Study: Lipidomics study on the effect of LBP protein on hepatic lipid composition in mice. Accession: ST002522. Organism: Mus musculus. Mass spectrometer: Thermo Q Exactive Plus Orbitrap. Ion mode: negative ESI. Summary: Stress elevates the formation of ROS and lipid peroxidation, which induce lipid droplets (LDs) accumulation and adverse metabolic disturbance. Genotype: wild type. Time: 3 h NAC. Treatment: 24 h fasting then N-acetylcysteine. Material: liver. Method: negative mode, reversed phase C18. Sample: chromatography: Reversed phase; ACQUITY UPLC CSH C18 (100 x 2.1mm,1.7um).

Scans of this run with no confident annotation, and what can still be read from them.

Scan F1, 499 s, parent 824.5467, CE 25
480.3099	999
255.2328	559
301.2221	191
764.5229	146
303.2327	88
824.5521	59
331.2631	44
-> A weak lead: PC 36:5, C44H78NO8P, [M+HCOO]-.
Peak assignments: 824.5521 precursor | 764.5229 C43H75NO8P- | 480.3099 C23H47NO7P- | 331.2631 C22H35O2- | 303.2327 C20H31O2- | 255.2328 C16H31O2-

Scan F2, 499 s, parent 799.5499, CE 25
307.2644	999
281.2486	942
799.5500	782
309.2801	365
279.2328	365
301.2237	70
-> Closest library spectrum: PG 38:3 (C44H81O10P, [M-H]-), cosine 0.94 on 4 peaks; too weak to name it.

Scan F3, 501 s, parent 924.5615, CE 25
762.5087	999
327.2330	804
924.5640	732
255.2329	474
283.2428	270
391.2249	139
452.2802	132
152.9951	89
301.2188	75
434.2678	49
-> [M-H]- of C49H84NO13P; a weak lead is CCC=CCC=CCC=CCC=CCC=CCC=CCCC(=O)OC(COC(=O)CCCCCCCCCCCCCCC)COP(=O)(O)OCCNCC1(O)OCC(O)C(O)C1O or something close to it.
Peak assignments: 924.5640 precursor | 762.5087 C43H73NO8P- | 452.2802 C28H38NO4- | 434.2678 C21H41NO6P- | 391.2249 C19H36O6P- | 327.2330 C22H31O2- | 283.2428 C21H31- | 255.2329 C16H31O2- | 152.9951 C3H6O5P-
Chance of each structure for C49H84NO13P [M-H]-: CCC=CCC=CCC=CCC=CCC=CCC=CCCC(=O)OC(COC(=O)CCCCCCCCCCCCCCC)COP(=O)(O)OCCNCC1(O)OCC(O)C(O)C1O, p=0.64 | CCC=CCC=CCC=CCC=CCC=CCC=CCCC(=O)OC(COC1OC(COC(=O)CCCCCCCCCCCCCCC)C(O)C(O)C1O)COP(=O)(O)OCCN (in silico), p=0.03 | other, p=0.33

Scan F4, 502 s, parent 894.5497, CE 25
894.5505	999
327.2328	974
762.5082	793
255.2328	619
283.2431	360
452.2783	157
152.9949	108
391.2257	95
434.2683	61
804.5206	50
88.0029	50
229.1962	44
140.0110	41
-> C48H81NO12P-; most likely C48H82NO12P as [M-H]-. No structure assigned. Class: Glycerophospholipids.
Peak assignments: 894.5505 precursor | 762.5082 C43H73NO8P- | 452.2783 C21H43NO7P- | 434.2683 C21H41NO6P- | 391.2257 C19H36O6P- | 327.2328 C22H31O2- | 283.2431 C21H31- | 255.2328 C16H31O2- | 229.1962 C17H25- | 152.9949 C3H6O5P- | 140.0110 C2H7NO4P- | 88.0029 C2H2NO3-

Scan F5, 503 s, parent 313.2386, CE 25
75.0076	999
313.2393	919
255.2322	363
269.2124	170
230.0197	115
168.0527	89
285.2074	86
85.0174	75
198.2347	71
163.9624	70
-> C18H33O4-; most likely C18H34O4 as [M-H]-. No structure assigned.

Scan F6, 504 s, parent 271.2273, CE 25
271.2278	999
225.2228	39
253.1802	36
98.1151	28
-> Ion formula probably C16H31O3-.

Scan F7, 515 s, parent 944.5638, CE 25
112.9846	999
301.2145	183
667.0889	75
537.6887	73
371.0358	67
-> Ion formula probably C50H84NNaO12P-. This ion alone may not settle the call.
Peak assignments: 371.0358 C9H17NaO12P- | 301.2145 C18H30NaO2- | 112.9846 C2H2NaO4-

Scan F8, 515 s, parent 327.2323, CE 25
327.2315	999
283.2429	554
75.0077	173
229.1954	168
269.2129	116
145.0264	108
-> C22H31O2-; most likely C22H32O2 as [M-H]-. No structure assigned. A better scan would help confirm this.
Peak assignments: 327.2315 precursor | 283.2429 C21H31- | 229.1954 C17H25-

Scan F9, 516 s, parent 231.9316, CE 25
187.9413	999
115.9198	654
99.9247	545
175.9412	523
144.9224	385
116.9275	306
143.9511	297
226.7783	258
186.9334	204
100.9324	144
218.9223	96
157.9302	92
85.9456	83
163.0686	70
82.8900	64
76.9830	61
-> Likely inorganic or metal-containing ion.

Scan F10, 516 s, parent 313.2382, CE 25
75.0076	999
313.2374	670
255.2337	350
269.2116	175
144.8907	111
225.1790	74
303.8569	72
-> C18H33O4-; most likely C18H34O4 as [M-H]-. No structure assigned.

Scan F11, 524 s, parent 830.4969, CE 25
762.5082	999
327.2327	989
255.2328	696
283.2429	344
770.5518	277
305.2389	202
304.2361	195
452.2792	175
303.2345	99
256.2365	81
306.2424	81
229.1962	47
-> Likely the lipid PE 38:6 (C43H74NO8P, [M-H+HCOONa]-). This ion alone may not settle the call.
Peak assignments: 762.5082 C43H73NO8P- | 452.2792 C28H38NO4- | 327.2327 C22H31O2- | 283.2429 C21H31- | 255.2328 C16H31O2- | 229.1962 C17H25-

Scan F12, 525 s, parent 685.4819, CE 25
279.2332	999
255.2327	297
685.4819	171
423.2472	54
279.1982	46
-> [M-H]- of C38H71O8P; a weak lead is CCCCCCCC=CCCCCCCCC(=O)OCC(COP(=O)(O)OC)OC(=O)CCCCCCCC=CCCCCCCC or something close to it. Class: Glycerophospholipids.
Peak assignments: 685.4819 precursor | 279.2332 C18H31O2- | 255.2327 C16H31O2-
Chance of each structure for C38H71O8P [M-H]-: CCCCCC=CCC=CCCCCCCCC(=O)OCC(COP(=O)(O)OC)OC(=O)CCCCCCCCCCCCCCC (in silico), p=0.13 | CCCCCCC=CCCCCCCCC(=O)OCC(COP(=O)(O)OC)OC(=O)CCCCCCCC=CCCCCCCCC, p=0.11 | CCCCCCCC=CCCCCCCCC(=O)OCC(COP(=O)(O)OC)OC(=O)CCCCCCCC=CCCCCCCC, p=0.04 | other, p=0.72

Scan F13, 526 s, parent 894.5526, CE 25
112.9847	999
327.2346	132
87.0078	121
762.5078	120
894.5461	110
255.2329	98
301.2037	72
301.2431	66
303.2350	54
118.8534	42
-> Composition C48H81NO12P-; not identified further. A better scan would help confirm this. Some main peaks are unassigned, so the spectrum may be mixed.

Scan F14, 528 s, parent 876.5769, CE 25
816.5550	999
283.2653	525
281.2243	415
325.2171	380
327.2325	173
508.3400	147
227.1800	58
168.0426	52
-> A weak lead: PC 40:7, C48H82NO8P, [M+HCOO]-.
Peak assignments: 816.5550 C47H79NO8P- | 508.3400 C25H51NO7P- | 327.2325 C22H31O2- | 325.2171 C22H29O2- | 281.2243 C14H34O3P- | 227.1800 C17H23- | 168.0426 C4H11NO4P-

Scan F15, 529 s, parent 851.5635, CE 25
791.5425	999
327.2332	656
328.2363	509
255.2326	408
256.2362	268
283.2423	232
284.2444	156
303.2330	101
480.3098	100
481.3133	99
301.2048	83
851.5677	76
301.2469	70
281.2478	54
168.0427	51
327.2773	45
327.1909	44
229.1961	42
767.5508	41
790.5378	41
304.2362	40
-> Composition C47H81NO10P-; not identified further. What was isolated is the M+1 isotope of that ion.

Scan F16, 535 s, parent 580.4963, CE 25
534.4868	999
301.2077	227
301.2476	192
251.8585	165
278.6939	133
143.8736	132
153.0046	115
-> Ion formula probably C35H66NO5-. A better scan would help confirm this.

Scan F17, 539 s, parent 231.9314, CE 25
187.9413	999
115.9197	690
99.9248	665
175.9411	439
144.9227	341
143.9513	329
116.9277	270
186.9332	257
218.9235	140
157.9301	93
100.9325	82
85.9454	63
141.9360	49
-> Likely inorganic or metal-containing ion.

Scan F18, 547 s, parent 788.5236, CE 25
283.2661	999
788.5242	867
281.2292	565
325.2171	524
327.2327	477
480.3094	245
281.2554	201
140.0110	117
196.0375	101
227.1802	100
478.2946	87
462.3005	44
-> Composition C45H75NO8P-; not identified further.

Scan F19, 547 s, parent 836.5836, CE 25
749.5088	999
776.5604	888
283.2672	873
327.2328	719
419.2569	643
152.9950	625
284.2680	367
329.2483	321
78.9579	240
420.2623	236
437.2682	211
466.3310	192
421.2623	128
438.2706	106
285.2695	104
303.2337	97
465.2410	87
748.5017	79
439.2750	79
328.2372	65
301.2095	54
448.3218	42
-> Ion formula probably C47H83NO9P-. The spectrum may be mixed.
Peak assignments: 776.5604 C45H79NO7P- | 465.2410 C25H38O6P- | 448.3218 C30H42NO2- | 419.2569 C21H40O6P- | 329.2483 C22H33O2- | 327.2328 C22H31O2- | 152.9950 C3H6O5P-

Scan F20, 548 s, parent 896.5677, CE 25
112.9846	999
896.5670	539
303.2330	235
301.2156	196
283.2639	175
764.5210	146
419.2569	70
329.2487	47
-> Ion formula probably C48H83NO12P-. This ion alone may not settle the call.

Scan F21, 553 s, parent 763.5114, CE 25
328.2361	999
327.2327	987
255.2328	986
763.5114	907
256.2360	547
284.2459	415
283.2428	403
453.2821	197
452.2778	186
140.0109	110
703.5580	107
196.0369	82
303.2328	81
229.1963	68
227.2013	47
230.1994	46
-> Composition C43H73NO8P-; not identified further. Class: Glycerophospholipids. What was isolated is the M+1 isotope of that ion.

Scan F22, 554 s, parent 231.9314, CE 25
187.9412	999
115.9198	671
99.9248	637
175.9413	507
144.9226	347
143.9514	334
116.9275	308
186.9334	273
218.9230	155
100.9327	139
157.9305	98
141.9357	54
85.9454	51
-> Likely inorganic or metal-containing ion.
